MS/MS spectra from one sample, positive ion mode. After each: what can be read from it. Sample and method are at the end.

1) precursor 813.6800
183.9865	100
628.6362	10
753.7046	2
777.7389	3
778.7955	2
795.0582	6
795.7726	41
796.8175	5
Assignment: Tentative composition C47H94N2O6P+. This scan alone may not settle the call. Observed at 74.8 min.

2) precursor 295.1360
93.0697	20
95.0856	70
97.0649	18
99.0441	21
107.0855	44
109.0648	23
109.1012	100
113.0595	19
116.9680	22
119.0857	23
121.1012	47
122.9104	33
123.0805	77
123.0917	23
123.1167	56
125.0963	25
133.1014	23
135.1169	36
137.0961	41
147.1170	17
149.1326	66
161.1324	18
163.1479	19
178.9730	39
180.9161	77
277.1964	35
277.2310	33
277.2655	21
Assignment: Small ions: 163.1479 C12H19+, 161.1324 C12H17+, 149.1326 C11H17+, 147.1170 C11H15+, 137.0961 C9H13O+, 135.1169 C10H15+, 133.1014 C10H13+, 125.0963 C8H13O+, 123.1167 C9H15+, 123.0917 C7H11N2+, 123.0805 C8H11O+, 121.1012 C9H13+, 119.0857 C9H11+, 109.1012 C8H13+, 109.0648 C7H9O+, 107.0855 C8H11+, 99.0441 C5H7O2+, 97.0649 C6H9O+, 95.0856 C7H11+, 93.0697 C7H9+. Observed at 74.9 min.

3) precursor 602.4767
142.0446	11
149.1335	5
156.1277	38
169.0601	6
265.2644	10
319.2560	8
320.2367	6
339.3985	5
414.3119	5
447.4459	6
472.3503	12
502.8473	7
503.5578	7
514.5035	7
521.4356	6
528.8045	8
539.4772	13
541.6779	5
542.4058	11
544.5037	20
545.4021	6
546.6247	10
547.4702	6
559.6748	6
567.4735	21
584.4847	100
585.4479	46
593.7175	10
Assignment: Tentative composition C37H64NO5+. This scan alone may not settle the call. Observed at 75.0 min.

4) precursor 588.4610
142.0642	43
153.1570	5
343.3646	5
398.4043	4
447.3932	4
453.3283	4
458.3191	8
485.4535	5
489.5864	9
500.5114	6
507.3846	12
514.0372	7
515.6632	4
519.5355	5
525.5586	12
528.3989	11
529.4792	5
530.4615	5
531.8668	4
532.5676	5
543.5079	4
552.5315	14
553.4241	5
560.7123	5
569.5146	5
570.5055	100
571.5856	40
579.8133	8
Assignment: Tentative composition C36H62NO5+. This scan alone may not settle the call. Observed at 75.1 min.

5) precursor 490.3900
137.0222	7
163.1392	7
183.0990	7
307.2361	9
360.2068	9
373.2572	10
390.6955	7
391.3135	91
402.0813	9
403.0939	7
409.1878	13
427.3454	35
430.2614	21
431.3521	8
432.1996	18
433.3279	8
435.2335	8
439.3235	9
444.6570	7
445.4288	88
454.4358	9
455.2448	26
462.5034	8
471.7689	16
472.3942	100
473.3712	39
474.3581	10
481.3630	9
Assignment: Tentative composition C30H52NO4+. This scan alone may not settle the call. Much of the strong signal is not assigned to this ion. Observed at 75.2 min.

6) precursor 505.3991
111.1050	4
123.1671	6
141.0640	4
169.2129	3
174.1808	3
241.2096	3
277.3146	5
281.1938	5
283.0628	4
311.3345	3
343.3018	6
347.3943	4
388.3544	3
405.2627	4
406.4710	4
413.2608	3
427.4512	3
429.3607	7
445.3322	14	C28H45O4+
446.4218	3
447.3668	9
459.6861	4
460.3441	9	C28H46NO4+
463.3252	4
469.5379	6
487.3886	100	C30H51N2O3+
488.5175	20
497.0388	10
Assignment: Tentative composition C30H53N2O4+. Observed at 75.8 min.

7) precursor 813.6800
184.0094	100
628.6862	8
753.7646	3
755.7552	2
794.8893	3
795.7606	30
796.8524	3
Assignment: Tentative composition C47H94N2O6P+. This scan alone may not settle the call. Much of the strong signal is not assigned to this ion. Observed at 75.8 min.

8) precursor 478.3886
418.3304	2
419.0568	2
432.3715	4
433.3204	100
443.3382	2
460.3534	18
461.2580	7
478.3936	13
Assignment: Candidate ion formulas, none certain: C29H52NO4+ 0.55. The first would be C29H51NO4 as [M+H]+. Observed at 75.9 min.

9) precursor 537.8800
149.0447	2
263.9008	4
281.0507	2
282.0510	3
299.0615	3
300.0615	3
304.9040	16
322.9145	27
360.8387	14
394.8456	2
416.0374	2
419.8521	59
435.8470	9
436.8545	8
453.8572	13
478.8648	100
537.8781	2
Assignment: Likely inorganic or metal-containing ion. Observed at 75.9 min.

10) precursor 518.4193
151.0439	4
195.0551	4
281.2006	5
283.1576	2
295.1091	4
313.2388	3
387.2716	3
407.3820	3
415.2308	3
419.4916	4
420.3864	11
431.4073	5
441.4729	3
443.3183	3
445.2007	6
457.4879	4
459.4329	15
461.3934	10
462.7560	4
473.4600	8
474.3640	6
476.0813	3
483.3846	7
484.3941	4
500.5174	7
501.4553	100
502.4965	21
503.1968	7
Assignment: Tentative composition C32H56NO4+. Much of the strong signal is not assigned to this ion. Observed at 76.2 min.

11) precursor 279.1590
95.0857	31	C7H11+
97.0648	10	C6H9O+
107.0853	14	C8H11+
109.1013	29	C8H13+
116.9682	14
119.0859	9	C9H11+
121.1012	26	C9H13+
123.0804	21	C8H11O+
123.1167	22	C9H15+
133.1016	8	C10H13+
135.1171	26	C10H15+
137.0961	35	C9H13O+
139.0750	9	C8H11O2+
139.1115	9	C9H15O+
149.0234	100	C8H5O3+
149.1328	15	C11H17+
151.1112	10	C10H15O+
151.1486	8	C11H19+
159.0145	9
163.1112	8	C11H15O+
163.1477	8	C12H19+
173.1316	11	C13H17+
177.1275	12	C12H17O+
201.0460	18
219.0566	10
243.2084	9
261.1649	15
261.2183	19
Assignment: Likely formula C16H22O4 ([M+H]+, ion C16H23O4+). Class: Benzene and substituted derivatives. Observed at 76.3 min.
Chance of each structure for C16H22O4 [M+H]+: Dibutyl phthalate, CCCCOC(=O)c1ccccc1C(=O)OCCCC (0.20); Diisobutyl phthalate, CC(C)COC(=O)c1ccccc1C(=O)OCC(C)C (0.07); MEHP, CCCCC(CC)COC(=O)c1ccccc1C(=O)O (0.06); Octyl hydrogen phthalate, CCCCCCCCOC(=O)c1ccccc1C(=O)O (0.04); other (0.63)

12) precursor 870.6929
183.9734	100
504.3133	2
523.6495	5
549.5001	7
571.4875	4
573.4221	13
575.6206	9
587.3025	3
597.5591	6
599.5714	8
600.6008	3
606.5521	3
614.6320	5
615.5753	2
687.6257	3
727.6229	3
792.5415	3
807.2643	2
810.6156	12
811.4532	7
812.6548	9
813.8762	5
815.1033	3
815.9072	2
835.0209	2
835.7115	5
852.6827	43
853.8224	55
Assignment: Tentative composition C50H97NO8P+. Observed at 76.4 min.

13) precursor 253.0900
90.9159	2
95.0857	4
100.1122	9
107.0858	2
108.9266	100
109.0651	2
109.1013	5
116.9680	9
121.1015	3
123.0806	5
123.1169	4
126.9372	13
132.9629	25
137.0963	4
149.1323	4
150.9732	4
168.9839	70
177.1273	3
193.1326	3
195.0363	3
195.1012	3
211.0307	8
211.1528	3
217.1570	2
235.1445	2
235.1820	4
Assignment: Small ions: 109.1013 C8H13+. Observed at 76.4 min.

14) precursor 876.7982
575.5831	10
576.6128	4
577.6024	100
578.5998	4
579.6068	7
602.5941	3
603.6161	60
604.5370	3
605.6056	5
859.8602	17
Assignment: Ion formula C55H106NO6+; adduct and structure open. This scan alone may not settle the call. Observed at 76.5 min.

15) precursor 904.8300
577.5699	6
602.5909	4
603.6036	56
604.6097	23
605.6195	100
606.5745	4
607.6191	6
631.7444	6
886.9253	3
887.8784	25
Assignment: Ion formula C57H110NO6+; adduct and structure open. This scan alone may not settle the call. Observed at 76.6 min.

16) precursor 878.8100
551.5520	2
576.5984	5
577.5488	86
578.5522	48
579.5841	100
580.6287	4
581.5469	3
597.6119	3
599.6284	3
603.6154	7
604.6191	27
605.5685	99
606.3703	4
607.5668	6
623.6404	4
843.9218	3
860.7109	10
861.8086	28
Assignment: Ion formula C55H108NO6+; adduct and structure open. This scan alone may not settle the call. Observed at 76.7 min.

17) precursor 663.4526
439.2028	14	C26H32O4P+
495.2656	100	C30H40O4P+
551.3277	62	C34H48O4P+
607.3905	15	C38H56O4P+
Assignment: [M+H]+ of C42H63O4P, probably Tris(2,4-di-tert-butylphenyl)phosphate, CC(C)(C)c1ccc(OP(=O)(Oc2ccc(C(C)(C)C)cc2C(C)(C)C)Oc2ccc(C(C)(C)C)cc2C(C)(C)C)c(C(C)(C)C)c1. Class: Organic phosphoric acids and derivatives. Observed at 77.0 min.
Chance of each structure for C42H63O4P [M+H]+: Tris(2,4-di-tert-butylphenyl)phosphate, CC(C)(C)c1ccc(OP(=O)(Oc2ccc(C(C)(C)C)cc2C(C)(C)C)Oc2ccc(C(C)(C)C)cc2C(C)(C)C)c(C(C)(C)C)c1 (0.80); tris(3,5-ditert-butylphenyl) phosphate, CC(C)(C)c1cc(OP(=O)(Oc2cc(C(C)(C)C)cc(C(C)(C)C)c2)Oc2cc(C(C)(C)C)cc(C(C)(C)C)c2)cc(C(C)(C)C)c1 (0.04); other (0.16)

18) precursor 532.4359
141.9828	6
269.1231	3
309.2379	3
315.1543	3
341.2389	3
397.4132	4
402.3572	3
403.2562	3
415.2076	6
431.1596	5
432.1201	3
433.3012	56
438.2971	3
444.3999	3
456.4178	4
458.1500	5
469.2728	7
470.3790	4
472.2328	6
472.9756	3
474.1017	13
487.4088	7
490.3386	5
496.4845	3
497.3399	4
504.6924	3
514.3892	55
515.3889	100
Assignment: Tentative composition C33H58NO4+. This scan alone may not settle the call. Much of the strong signal is not assigned to this ion. Observed at 77.1 min.

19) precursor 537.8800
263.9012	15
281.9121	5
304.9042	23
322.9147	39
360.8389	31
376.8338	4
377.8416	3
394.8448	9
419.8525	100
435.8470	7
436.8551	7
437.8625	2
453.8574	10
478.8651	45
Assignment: Likely inorganic or metal-containing ion. Observed at 77.1 min.

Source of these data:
Organism: Mus musculus
Instrument: LTQ Orbitrap Velos
Method: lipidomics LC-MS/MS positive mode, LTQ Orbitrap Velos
Time: 2 days
Material: lung
Dataset: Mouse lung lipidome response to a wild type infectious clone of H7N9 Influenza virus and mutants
Tags: omics, lipidomics, H7N9
Repository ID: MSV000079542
